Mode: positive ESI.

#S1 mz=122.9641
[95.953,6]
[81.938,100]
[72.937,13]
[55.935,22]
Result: Likely inorganic or metal-containing ion.

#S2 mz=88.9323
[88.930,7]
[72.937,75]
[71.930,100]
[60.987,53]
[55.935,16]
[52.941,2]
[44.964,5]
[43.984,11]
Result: Likely inorganic or metal-containing ion.

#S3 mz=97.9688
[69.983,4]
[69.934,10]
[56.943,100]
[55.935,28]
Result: Likely inorganic or metal-containing ion.

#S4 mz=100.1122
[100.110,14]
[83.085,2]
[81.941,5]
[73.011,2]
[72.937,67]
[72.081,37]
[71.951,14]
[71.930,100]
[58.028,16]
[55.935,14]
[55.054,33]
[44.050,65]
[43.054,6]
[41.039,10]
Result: Ion C6H14N+, likely [M+H]+ of C6H13N; structure open. Some main peaks are unassigned, so the spectrum may be mixed.

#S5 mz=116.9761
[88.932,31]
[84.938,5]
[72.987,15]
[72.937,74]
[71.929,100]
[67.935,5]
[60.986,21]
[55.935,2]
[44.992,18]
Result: Likely inorganic or metal-containing ion.

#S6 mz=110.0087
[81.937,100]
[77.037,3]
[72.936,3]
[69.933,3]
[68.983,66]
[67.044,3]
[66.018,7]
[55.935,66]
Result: Likely inorganic or metal-containing ion.

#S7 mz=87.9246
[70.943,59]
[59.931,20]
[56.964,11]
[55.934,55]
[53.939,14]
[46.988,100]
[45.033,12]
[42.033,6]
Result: Likely inorganic or metal-containing ion.

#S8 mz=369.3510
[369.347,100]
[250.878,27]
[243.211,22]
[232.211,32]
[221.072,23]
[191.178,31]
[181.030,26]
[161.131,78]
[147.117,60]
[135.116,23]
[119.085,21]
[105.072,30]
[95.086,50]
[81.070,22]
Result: Fragments with one fitting formula: 147.117 C11H15+, 119.085 C9H11+, 95.086 C7H11+, 81.070 C6H9+. Formula candidates: C27H45+ (score 0.47, explains 57%).

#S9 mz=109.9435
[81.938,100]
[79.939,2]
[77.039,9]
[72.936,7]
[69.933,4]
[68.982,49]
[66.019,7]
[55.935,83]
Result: Likely inorganic or metal-containing ion.

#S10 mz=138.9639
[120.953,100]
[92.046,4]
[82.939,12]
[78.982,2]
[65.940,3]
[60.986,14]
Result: Likely inorganic or metal-containing ion.

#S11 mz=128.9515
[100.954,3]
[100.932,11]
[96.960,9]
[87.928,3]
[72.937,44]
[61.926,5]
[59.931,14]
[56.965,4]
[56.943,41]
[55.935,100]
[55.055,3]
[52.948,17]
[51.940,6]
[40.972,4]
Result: Likely inorganic or metal-containing ion.

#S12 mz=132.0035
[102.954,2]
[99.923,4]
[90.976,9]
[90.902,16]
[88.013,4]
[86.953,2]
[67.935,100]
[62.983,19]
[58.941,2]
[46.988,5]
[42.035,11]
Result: Likely inorganic or metal-containing ion.

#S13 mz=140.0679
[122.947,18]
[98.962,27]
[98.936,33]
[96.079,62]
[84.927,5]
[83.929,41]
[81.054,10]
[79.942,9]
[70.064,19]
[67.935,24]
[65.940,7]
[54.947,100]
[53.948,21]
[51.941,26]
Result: Tentative composition C5H11NNaO2+. This spectrum alone may not be enough to confirm it. Some main peaks are unassigned, so the spectrum may be mixed.

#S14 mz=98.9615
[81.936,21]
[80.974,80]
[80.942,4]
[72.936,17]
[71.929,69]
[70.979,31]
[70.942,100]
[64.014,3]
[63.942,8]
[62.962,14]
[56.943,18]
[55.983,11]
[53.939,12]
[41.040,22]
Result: Likely inorganic or metal-containing ion.

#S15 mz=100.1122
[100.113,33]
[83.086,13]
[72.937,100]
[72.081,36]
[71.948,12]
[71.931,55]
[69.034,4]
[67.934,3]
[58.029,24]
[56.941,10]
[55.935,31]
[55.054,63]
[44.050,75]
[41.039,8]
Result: Ion C6H14N+, likely [M+H]+ of C6H13N; structure open.

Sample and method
Species: Homo sapiens
Instrument: 6545 Q-TOF LC/MS
Dataset: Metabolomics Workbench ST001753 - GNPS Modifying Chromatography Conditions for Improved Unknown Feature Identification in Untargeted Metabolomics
